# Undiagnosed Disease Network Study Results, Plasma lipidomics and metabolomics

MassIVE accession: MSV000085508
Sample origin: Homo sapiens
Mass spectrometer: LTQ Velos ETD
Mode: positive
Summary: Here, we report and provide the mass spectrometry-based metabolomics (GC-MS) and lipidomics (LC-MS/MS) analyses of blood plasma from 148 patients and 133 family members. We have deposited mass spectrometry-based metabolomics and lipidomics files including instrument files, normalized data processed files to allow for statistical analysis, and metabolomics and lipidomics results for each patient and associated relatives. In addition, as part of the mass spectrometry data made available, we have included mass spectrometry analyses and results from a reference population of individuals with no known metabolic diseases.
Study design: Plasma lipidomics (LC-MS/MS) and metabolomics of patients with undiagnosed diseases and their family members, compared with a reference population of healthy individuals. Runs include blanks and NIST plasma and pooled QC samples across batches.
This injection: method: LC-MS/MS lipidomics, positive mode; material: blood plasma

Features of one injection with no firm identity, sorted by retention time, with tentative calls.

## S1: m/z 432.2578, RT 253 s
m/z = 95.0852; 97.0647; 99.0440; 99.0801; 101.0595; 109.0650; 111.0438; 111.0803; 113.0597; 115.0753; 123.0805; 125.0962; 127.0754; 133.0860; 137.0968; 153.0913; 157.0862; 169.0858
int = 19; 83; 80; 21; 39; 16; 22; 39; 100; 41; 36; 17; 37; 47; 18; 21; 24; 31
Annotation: Ion formula probably C21H38NO8+. This scan alone may not settle the call. Estimated probability 0.68.
Assigned peaks: 169.0858 = C9H13O3+ | 157.0862 = C8H13O3+ | 153.0913 = C9H13O2+ | 137.0968 = C9H13O+ | 133.0860 = C6H13O3+ | 127.0754 = C7H11O2+ | 125.0962 = C8H13O+ | 123.0805 = C8H11O+ | 115.0753 = C6H11O2+ | 113.0597 = C6H9O2+ | 111.0803 = C7H11O+ | 111.0438 = C6H7O2+ | 109.0650 = C7H9O+ | 101.0595 = C5H9O2+ | 99.0801 = C6H11O+ | 99.0440 = C5H7O2+ | 97.0647 = C6H9O+ | 95.0852 = C7H11+

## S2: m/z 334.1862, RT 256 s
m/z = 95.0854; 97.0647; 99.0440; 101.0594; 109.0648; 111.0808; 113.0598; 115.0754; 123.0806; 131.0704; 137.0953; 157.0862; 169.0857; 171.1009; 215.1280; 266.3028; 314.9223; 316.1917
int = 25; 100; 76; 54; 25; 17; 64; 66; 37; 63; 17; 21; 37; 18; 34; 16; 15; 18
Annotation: Likely formula C15H24O7 ([M+NH4]+, ion C15H28NO7+). This scan alone may not settle the call. Estimated probability 0.75.
Assigned peaks: 215.1280 = C11H19O4+ (loss of C4H9NO3) | 171.1009 = C9H15O3+ (loss of C6H13NO4) | 169.0857 = C9H13O3+ (loss of C6H15NO4) | 157.0862 = C8H13O3+ (loss of C7H15NO4) | 137.0953 = C9H13O+ (loss of C6H15NO6) | 131.0704 = C6H11O3+ | 123.0806 = C8H11O+ | 115.0754 = C6H11O2+ | 113.0598 = C6H9O2+ | 111.0808 = C7H11O+ | 109.0648 = C7H9O+ | 101.0594 = C5H9O2+ | 99.0440 = C5H7O2+ | 97.0647 = C6H9O+ | 95.0854 = C7H11+

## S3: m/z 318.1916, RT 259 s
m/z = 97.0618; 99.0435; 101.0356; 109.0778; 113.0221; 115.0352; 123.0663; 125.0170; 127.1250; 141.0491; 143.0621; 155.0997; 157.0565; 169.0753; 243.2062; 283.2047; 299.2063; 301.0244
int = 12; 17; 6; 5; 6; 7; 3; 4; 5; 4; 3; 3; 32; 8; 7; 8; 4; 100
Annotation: Composition C15H28NO6+; not identified further. This scan alone may not settle the call. Some main peaks are unassigned, so the spectrum may be mixed.

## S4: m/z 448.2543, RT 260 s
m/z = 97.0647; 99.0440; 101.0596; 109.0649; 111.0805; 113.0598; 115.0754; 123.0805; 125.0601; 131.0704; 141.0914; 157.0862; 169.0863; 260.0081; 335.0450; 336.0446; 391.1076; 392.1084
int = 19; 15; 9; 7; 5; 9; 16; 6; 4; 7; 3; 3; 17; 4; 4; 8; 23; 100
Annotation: Low-mass fragments fit 131.0704 C6H11O3+, 123.0805 C8H11O+, 115.0754 C6H11O2+, 113.0598 C6H9O2+, 109.0649 C7H9O+, 101.0596 C5H9O2+, 99.0440 C5H7O2+, 97.0647 C6H9O+.

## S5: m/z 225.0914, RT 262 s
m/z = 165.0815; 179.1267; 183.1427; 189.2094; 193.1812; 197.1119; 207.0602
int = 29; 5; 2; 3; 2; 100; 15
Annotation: Composition C15H13O2+; not identified further. This scan alone may not settle the call. Some main peaks are unassigned, so the spectrum may be mixed.

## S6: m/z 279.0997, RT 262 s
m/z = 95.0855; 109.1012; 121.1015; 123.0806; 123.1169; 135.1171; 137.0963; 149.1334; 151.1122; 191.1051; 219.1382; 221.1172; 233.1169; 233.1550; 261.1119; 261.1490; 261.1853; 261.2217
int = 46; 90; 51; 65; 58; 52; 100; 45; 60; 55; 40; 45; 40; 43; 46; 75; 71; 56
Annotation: Low-mass fragments fit 151.1122 C10H15O+, 137.0963 C9H13O+, 135.1171 C10H15+, 123.1169 C9H15+, 123.0806 C8H11O+, 121.1015 C9H13+, 109.1012 C8H13+, 95.0855 C7H11+.

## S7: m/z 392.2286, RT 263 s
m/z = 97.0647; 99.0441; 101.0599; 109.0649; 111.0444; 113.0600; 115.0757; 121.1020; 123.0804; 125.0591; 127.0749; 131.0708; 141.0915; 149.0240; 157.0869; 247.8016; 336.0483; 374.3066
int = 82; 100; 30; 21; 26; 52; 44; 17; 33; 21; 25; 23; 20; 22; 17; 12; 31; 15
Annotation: Ion formula probably C18H34NO8+. Estimated probability 0.64.
Assigned peaks: 157.0869 = C8H13O3+ | 149.0240 = C8H5O3+ | 141.0915 = C8H13O2+ | 131.0708 = C6H11O3+ | 127.0749 = C7H11O2+ | 125.0591 = C7H9O2+ | 123.0804 = C8H11O+ | 121.1020 = C9H13+ | 115.0757 = C6H11O2+ | 113.0600 = C6H9O2+ | 111.0444 = C6H7O2+ | 109.0649 = C7H9O+ | 101.0599 = C5H9O2+ | 99.0441 = C5H7O2+ | 97.0647 = C6H9O+

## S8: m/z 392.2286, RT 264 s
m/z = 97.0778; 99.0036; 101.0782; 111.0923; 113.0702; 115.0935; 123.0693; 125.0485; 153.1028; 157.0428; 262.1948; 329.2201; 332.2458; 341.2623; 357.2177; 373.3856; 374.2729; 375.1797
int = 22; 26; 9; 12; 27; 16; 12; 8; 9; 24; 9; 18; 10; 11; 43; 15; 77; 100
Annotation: Low-mass fragments fit 153.1028 C8H13N2O+, 111.0923 C6H11N2+.

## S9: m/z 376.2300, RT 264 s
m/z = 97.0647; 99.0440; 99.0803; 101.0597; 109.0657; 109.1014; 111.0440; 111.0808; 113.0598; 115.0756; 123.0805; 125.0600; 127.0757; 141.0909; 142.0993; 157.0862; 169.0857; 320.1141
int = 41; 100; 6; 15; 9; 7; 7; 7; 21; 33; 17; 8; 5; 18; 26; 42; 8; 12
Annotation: Formula candidates: C16H35NNaO7+ 0.80. The first would be C16H35NO7 as [M+Na]+. Assuming C16H35NNaO7+: assigned ions: 169.0857 C9H13O3+, 157.0862 C8H13O3+, 141.0909 C8H13O2+, 127.0757 C7H11O2+, 125.0600 C7H9O2+, 123.0805 C8H11O+, 115.0756 C6H11O2+, 113.0598 C6H9O2+, 111.0808 C7H11O+, 111.0440 C6H7O2+, 109.1014 C8H13+, 109.0657 C7H9O+, 101.0597 C5H9O2+, 99.0803 C6H11O+, 99.0440 C5H7O2+, 97.0647 C6H9O+.

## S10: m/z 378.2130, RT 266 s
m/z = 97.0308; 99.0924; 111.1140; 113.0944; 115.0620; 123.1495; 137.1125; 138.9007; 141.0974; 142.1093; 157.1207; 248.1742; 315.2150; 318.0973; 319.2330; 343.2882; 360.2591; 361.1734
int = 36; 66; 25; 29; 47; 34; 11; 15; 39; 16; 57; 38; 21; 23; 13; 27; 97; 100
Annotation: Low-mass fragments fit 99.0924 C5H11N2+.

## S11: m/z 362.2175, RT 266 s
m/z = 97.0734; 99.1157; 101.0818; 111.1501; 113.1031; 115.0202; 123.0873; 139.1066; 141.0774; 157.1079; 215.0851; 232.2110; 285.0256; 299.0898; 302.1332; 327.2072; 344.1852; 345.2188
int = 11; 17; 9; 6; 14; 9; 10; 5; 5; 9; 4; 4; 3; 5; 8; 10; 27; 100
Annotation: Composition C17H32NO7+; not identified further. This scan alone may not settle the call.

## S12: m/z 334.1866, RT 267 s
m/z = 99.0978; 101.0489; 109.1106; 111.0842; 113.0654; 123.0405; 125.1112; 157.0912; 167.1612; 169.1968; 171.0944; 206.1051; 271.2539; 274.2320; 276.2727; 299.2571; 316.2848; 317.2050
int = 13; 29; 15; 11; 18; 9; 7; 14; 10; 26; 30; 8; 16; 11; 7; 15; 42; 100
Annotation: Composition C15H28NO7+; not identified further. This scan alone may not settle the call.

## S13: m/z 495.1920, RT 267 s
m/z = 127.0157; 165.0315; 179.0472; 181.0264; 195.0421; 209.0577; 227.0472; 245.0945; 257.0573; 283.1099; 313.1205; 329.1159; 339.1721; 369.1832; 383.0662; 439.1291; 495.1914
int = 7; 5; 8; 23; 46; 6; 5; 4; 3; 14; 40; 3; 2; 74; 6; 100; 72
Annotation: Neutral losses: C4H8 to 439.1291. Formula candidates: C21H37O9P2+ 0.50.

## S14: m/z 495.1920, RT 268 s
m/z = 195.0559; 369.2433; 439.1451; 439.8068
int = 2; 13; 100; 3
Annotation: No confident match or formula.

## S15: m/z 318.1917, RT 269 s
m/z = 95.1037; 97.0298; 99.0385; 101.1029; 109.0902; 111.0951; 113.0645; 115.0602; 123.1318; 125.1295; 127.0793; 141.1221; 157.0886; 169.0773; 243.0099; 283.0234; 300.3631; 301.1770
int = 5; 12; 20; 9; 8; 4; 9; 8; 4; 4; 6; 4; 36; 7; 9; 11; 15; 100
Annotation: Composition C15H28NO6+; not identified further. This scan alone may not settle the call. Some main peaks are unassigned, so the spectrum may be mixed.

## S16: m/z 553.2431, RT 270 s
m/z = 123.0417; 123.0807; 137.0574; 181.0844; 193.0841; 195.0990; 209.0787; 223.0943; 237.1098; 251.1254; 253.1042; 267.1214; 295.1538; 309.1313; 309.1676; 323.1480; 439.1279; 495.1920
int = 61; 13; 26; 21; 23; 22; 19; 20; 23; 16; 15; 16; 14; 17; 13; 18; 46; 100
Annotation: Ion formula probably C29H38NaO9+. This scan alone may not settle the call. Estimated probability 0.67.
Assigned peaks: 309.1676 = C15H26NaO5+ | 309.1313 = C14H22NaO6+ | 295.1538 = C16H23O5+ | 267.1214 = C12H20NaO5+ | 253.1042 = C11H18NaO5+ | 251.1254 = C12H20NaO4+ | 237.1098 = C11H18NaO4+ | 223.0943 = C10H16NaO4+ | 209.0787 = C9H14NaO4+ | 195.0990 = C9H16NaO3+ | 193.0841 = C9H14NaO3+ | 181.0844 = C8H14NaO3+ | 137.0574 = C6H10NaO2+ | 123.0807 = C8H11O+ | 123.0417 = C5H8NaO2+

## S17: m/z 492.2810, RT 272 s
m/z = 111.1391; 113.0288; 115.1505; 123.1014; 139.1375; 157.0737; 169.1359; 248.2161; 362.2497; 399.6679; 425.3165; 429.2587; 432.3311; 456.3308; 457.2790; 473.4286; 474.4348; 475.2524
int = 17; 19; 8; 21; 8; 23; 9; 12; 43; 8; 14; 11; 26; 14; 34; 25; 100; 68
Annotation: Composition C23H42NO10+; not identified further. This scan alone may not settle the call.

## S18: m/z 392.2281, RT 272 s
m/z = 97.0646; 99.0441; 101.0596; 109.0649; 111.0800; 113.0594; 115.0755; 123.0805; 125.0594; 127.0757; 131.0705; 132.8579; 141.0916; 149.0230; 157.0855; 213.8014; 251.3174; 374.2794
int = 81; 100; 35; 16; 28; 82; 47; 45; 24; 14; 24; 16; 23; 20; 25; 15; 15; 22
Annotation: Ion formula probably C18H34NO8+. Estimated probability 0.64.
Assigned peaks: 157.0855 = C8H13O3+ | 149.0230 = C8H5O3+ | 141.0916 = C8H13O2+ | 131.0705 = C6H11O3+ | 127.0757 = C7H11O2+ | 125.0594 = C7H9O2+ | 123.0805 = C8H11O+ | 115.0755 = C6H11O2+ | 113.0594 = C6H9O2+ | 111.0800 = C7H11O+ | 109.0649 = C7H9O+ | 101.0596 = C5H9O2+ | 99.0441 = C5H7O2+ | 97.0646 = C6H9O+

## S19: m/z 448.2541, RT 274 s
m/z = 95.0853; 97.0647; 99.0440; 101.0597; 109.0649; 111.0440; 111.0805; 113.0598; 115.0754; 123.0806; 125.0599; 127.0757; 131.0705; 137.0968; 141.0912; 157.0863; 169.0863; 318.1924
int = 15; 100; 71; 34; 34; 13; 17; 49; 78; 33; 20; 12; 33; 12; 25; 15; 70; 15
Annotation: Ion formula probably C21H38NO9+. Estimated probability 0.59.
Assigned peaks: 318.1924 = C15H28NO6+ (loss of C6H10O3) | 169.0863 = C9H13O3+ | 157.0863 = C8H13O3+ | 141.0912 = C8H13O2+ | 137.0968 = C9H13O+ | 131.0705 = C6H11O3+ | 127.0757 = C7H11O2+ | 125.0599 = C7H9O2+ | 123.0806 = C8H11O+ | 115.0754 = C6H11O2+ | 113.0598 = C6H9O2+ | 111.0805 = C7H11O+ | 111.0440 = C6H7O2+ | 109.0649 = C7H9O+ | 101.0597 = C5H9O2+ | 99.0440 = C5H7O2+ | 97.0647 = C6H9O+ | 95.0853 = C7H11+

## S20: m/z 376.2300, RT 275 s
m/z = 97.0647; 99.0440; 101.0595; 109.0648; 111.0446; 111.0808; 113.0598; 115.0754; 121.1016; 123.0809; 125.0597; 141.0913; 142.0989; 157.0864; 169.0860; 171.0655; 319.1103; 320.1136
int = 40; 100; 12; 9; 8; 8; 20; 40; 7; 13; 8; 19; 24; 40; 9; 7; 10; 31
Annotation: Formula candidates: C16H35NNaO7+ 0.75. The first would be C16H35NO7 as [M+Na]+. Assuming C16H35NNaO7+: peaks explained: 171.0655 C8H11O4+, 169.0860 C9H13O3+, 157.0864 C8H13O3+, 141.0913 C8H13O2+, 125.0597 C7H9O2+, 123.0809 C8H11O+, 121.1016 C9H13+, 115.0754 C6H11O2+, 113.0598 C6H9O2+, 111.0808 C7H11O+, 111.0446 C6H7O2+, 109.0648 C7H9O+, 101.0595 C5H9O2+, 99.0440 C5H7O2+, 97.0647 C6H9O+.

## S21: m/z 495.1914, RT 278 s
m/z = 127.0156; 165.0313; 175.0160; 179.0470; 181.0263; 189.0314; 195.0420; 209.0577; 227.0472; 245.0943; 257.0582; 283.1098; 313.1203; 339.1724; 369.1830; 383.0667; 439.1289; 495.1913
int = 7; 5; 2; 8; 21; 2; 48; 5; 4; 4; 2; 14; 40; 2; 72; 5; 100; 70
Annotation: Neutral losses: C4H8 to 439.1289. Formula candidates: C21H37O9P2+ 0.81. The first would be C21H36O9P2 as [M+H]+. Assuming C21H37O9P2+: fragment formulas: 439.1289 C17H29O9P2+, 383.0667 C13H21O9P2+, 369.1830 C19H30O5P+, 313.1203 C15H22O5P+, 283.1098 C14H20O4P+, 209.0577 C7H14O5P+, 195.0420 C6H12O5P+, 181.0263 C5H10O5P+, 179.0470 C6H12O4P+, 165.0313 C5H10O4P+, 127.0156 C2H8O4P+.

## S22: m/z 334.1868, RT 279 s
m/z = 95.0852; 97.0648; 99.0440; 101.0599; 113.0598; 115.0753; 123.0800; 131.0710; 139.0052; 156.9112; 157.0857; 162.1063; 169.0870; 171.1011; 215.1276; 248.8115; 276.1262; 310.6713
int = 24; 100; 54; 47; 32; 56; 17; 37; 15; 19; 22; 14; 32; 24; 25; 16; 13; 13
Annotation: Likely formula C15H24O7 ([M+NH4]+, ion C15H28NO7+). This scan alone may not settle the call. Estimated probability 0.75.
Assigned peaks: 215.1276 = C11H19O4+ (loss of C4H9NO3) | 171.1011 = C9H15O3+ (loss of C6H13NO4) | 169.0870 = C9H13O3+ (loss of C6H15NO4) | 157.0857 = C8H13O3+ (loss of C7H15NO4) | 131.0710 = C6H11O3+ | 123.0800 = C8H11O+ | 115.0753 = C6H11O2+ | 113.0598 = C6H9O2+ | 101.0599 = C5H9O2+ | 99.0440 = C5H7O2+ | 97.0648 = C6H9O+ | 95.0852 = C7H11+

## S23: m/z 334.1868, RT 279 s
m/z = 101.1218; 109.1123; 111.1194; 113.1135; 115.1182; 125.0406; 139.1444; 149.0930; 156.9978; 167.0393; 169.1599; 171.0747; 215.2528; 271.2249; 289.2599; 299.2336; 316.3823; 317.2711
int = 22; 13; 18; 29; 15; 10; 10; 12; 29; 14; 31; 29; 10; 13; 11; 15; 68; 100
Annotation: Ion formula probably C15H28NO7+. This scan alone may not settle the call. Some main peaks are unassigned, so the spectrum may be mixed.

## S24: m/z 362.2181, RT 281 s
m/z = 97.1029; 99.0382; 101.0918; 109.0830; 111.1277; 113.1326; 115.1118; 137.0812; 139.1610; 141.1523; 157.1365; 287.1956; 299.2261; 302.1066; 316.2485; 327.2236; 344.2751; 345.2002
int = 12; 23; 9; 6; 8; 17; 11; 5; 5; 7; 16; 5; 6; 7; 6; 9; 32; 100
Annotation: Ion formula probably C17H32NO7+. This scan alone may not settle the call. Some main peaks are unassigned, so the spectrum may be mixed.

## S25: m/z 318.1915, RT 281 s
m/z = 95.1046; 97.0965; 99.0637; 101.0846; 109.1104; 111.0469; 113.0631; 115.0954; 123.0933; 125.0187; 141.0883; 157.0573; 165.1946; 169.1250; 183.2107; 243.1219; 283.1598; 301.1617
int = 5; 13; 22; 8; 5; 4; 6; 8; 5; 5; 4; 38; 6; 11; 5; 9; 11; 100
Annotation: Composition C15H28NO6+; not identified further. This scan alone may not settle the call.
